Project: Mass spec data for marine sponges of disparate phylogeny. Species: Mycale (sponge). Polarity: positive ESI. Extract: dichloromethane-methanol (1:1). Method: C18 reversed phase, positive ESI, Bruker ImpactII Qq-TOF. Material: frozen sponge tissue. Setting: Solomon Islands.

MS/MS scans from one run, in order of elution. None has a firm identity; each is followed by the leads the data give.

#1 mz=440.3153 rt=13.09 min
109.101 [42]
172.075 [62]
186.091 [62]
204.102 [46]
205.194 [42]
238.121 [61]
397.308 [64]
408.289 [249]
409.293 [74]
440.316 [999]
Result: Neutral losses: CH4O to 408.289, HNCO to 397.308. Likely formula C28H41NO3 ([M+H]+, ion C28H42NO3+). (p = 0.73)

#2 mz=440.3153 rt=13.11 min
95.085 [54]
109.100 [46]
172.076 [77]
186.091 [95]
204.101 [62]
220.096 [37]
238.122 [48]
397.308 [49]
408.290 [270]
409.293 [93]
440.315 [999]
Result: Neutral losses: CH4O to 408.290, HNCO to 397.308. Likely formula C28H41NO3 ([M+H]+, ion C28H42NO3+). (p = 0.73)

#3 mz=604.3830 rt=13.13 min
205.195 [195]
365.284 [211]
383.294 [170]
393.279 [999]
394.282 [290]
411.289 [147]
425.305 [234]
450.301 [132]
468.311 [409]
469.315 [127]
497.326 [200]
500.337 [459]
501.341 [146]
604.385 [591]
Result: Likely formula C34H53NO8 ([M+H]+, ion C34H54NO8+). (p = 0.85)

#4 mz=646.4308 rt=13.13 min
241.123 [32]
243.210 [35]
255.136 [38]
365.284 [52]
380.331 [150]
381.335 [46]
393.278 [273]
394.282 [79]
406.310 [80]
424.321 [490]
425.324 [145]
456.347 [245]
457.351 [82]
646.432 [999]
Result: Candidate ion formulas, none certain: C37H60NO8+ (score 0.33, explains 97%).

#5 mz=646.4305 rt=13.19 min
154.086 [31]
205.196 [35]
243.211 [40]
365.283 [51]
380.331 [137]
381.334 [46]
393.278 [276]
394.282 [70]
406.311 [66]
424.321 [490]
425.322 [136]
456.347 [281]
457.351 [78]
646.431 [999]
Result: Candidate ion formulas, none certain: C37H60NO8+ (score 0.30, explains 96%).

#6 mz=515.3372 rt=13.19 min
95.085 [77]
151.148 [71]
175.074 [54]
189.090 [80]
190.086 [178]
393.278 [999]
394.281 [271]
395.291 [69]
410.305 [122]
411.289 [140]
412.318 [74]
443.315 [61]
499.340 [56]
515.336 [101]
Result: Likely formula C31H46O6 ([M+H]+, ion C31H47O6+). (p = 0.80).
Candidates for C31H46O6 [M+H]+, with the chance of each: CCC1(C)CCCC2(C)C1CCC1(C)C2CC(OC(=O)CC(C)O)C2(C)C3=C(C=CC12)C(C)(O)OC3=O (in silico) (0.07) | CC(O)CC(=O)OC1CC2C3(C)CCCC4(CC4C)C3CCC2(C)C2CC(O)C3=C(C(=O)OC3C)C12C (0.04) | other (0.89)

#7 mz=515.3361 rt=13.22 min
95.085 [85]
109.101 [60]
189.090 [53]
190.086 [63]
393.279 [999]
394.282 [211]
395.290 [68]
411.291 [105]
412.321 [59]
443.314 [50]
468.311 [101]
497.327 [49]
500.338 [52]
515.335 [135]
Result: Likely formula C31H46O6 ([M+H]+, ion C31H47O6+). (p = 0.80).
Candidates for C31H46O6 [M+H]+, with the chance of each: CCC1(C)CCCC2(C)C1CCC1(C)C2CC(OC(=O)CC(C)O)C2(C)C3=C(C=CC12)C(C)(O)OC3=O (in silico) (0.07) | CC(O)CC(=O)OC1CC2C3(C)CCCC4(CC4C)C3CCC2(C)C2CC(O)C3=C(C(=O)OC3C)C12C (0.04) | other (0.89)

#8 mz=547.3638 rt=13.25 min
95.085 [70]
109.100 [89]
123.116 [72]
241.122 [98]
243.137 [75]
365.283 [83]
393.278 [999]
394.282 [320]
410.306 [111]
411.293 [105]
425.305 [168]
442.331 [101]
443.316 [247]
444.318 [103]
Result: Likely formula C32H50O7 ([M+H]+, ion C32H51O7+). Much of the strong signal is not assigned to this ion.

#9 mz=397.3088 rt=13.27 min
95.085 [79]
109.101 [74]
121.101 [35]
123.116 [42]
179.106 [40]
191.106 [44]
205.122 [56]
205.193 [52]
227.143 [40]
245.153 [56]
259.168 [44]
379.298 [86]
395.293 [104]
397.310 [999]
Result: Neutral losses: H2O to 379.298. Ion formula C27H41O2+; adduct and structure open. (p = 0.98)

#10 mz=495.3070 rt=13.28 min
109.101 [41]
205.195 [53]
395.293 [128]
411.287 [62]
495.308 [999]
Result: Ion formula probably C29H44NaO5+. (p = 0.59).
Candidates for C29H44O5 [M+Na]+, with the chance of each: Phyllolactone C, CCC1(C)C(OC(C)=O)CCC2(C)C1CCC1(C)C2CC(O)C2(C)C3=C(CCC12)C(C)OC3=O (0.41) | other (0.59)

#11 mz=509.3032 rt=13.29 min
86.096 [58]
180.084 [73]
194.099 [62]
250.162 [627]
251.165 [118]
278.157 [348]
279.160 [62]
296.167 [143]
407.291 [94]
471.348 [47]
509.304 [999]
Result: Ion formula C30H46KO4+; adduct and structure open. This ion alone may not settle the call. Much of the strong signal is not assigned to this ion.

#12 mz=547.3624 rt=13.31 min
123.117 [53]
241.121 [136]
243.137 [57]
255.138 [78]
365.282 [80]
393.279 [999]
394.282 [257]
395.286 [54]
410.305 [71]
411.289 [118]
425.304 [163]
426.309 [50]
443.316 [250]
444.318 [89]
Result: Likely formula C32H50O7 ([M+H]+, ion C32H51O7+). Much of the strong signal is not assigned to this ion.

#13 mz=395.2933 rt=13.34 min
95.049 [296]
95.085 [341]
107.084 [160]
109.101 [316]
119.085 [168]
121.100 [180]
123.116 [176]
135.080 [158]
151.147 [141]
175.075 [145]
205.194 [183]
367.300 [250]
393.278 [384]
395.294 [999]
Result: Neutral losses: CO to 367.300. Ion formula probably C27H39O2+. (p = 0.66)

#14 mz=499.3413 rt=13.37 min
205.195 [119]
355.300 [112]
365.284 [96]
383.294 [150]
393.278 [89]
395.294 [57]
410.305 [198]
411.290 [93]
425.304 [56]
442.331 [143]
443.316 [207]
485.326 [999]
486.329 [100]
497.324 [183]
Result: Ion formula probably C31H47O5+. (p = 0.87)

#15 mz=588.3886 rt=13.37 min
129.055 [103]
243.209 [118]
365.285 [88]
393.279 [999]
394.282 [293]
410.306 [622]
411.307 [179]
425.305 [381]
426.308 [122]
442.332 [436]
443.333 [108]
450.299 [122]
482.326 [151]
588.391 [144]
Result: Neutral losses: C6H10O4 to 442.332. Ion formula probably C34H54NO7+. (p = 0.65)

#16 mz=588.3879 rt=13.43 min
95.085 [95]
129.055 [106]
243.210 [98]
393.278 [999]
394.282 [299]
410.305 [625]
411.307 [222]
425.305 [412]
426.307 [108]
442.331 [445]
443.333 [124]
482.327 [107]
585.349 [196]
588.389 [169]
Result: Neutral losses: C6H10O4 to 442.331. Ion formula probably C34H54NO7+. (p = 0.65)

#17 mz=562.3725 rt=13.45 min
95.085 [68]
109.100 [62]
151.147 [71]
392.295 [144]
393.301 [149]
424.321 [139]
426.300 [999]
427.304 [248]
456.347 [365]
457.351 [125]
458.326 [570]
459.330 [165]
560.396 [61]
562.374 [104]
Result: Fragments with one fitting formula: 109.100 C8H13+. Candidate ion formulas, none certain: C32H52NO7+ (score 0.56, explains 89%).

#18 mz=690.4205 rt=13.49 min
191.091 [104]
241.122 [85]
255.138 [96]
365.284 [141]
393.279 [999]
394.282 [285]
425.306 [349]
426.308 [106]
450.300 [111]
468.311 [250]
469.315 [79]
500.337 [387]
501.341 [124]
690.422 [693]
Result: Candidate ion formulas, none certain: C38H60NO10+ (score 0.34, explains 93%).

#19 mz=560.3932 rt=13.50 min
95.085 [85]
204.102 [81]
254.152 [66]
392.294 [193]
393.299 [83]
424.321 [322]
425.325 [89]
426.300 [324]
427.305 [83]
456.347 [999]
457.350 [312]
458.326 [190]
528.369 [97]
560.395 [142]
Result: Likely formula C33H53NO6 ([M+H]+, ion C33H54NO6+). (p = 0.77)

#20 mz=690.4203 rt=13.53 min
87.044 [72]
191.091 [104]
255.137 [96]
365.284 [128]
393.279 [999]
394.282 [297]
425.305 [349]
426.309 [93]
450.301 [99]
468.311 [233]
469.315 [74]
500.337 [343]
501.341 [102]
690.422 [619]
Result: Fragments with one fitting formula: 87.044 C4H7O2+. Candidate ion formulas, none certain: C38H60NO10+ (score 0.29, explains 92%).

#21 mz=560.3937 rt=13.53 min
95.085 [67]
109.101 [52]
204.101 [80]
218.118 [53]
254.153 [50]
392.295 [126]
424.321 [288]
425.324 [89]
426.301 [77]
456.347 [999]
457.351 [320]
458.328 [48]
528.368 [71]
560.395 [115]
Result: Likely formula C33H53NO6 ([M+H]+, ion C33H54NO6+). (p = 0.78)

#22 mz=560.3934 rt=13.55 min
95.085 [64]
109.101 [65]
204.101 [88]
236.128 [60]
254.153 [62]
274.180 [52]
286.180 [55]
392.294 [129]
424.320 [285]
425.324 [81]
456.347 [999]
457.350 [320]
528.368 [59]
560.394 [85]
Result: Likely formula C33H53NO6 ([M+H]+, ion C33H54NO6+). (p = 0.78)

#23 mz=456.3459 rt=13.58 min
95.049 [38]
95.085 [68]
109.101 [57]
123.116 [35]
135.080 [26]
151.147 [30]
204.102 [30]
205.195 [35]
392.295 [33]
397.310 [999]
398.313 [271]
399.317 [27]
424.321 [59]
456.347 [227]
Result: Ion formula probably C29H46NO3+. (p = 0.79)

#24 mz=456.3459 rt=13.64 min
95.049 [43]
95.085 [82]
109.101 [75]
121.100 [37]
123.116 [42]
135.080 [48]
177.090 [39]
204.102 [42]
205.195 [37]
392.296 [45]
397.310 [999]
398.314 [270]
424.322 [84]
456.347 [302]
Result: Ion formula probably C29H46NO3+. (p = 0.79)

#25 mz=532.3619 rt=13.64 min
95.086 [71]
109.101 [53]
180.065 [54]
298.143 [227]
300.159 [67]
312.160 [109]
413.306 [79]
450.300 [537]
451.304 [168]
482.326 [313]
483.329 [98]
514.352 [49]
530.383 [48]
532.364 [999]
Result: Fragments with one fitting formula: 109.101 C8H13+, 95.086 C7H11+.

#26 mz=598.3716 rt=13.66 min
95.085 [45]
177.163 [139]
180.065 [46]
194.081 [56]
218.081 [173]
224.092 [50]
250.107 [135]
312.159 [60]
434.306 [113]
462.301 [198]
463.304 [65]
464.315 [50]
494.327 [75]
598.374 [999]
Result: Fragments with one fitting formula: 95.085 C7H11+. Candidate ion formulas, none certain: C35H52NO7+ (score 0.14, explains 100%).

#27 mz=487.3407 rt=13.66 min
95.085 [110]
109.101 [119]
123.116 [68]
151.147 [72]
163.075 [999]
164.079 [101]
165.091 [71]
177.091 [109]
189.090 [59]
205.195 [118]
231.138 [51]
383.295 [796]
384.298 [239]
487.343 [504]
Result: Likely formula C30H46O5 ([M+H]+, ion C30H47O5+). (p = 0.81).
Candidates for C30H46O5 [M+H]+, with the chance of each: CC(=O)C1=CCC2C3(C)CCC4C(C)(C)CCCC4(C)C3CC(OC(=O)CC(C)O)C2(C)C1C=O (0.06) | CCC1(C)CCCC2(C)C1CCC1(C)C3CC(=O)C(C(C)=O)=CC3(C)C(OC(=O)CC(C)O)CC21 (in silico) (0.05) | other (0.89)

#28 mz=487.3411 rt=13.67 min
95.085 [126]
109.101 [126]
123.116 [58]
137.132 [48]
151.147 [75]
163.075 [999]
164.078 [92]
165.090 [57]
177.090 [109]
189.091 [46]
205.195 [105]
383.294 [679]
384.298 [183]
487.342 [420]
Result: Likely formula C30H46O5 ([M+H]+, ion C30H47O5+). (p = 0.81).
Candidates for C30H46O5 [M+H]+, with the chance of each: CC(=O)C1=CCC2C3(C)CCC4C(C)(C)CCCC4(C)C3CC(OC(=O)CC(C)O)C2(C)C1C=O (0.06) | CCC1(C)CCCC2(C)C1CCC1(C)C3CC(=O)C(C(C)=O)=CC3(C)C(OC(=O)CC(C)O)CC21 (in silico) (0.05) | other (0.89)

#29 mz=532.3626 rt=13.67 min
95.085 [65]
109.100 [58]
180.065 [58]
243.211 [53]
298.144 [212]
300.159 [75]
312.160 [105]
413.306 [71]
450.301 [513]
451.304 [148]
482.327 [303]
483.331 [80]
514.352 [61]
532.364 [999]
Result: Neutral losses: H2O to 514.352. Fragments with one fitting formula: 95.085 C7H11+.
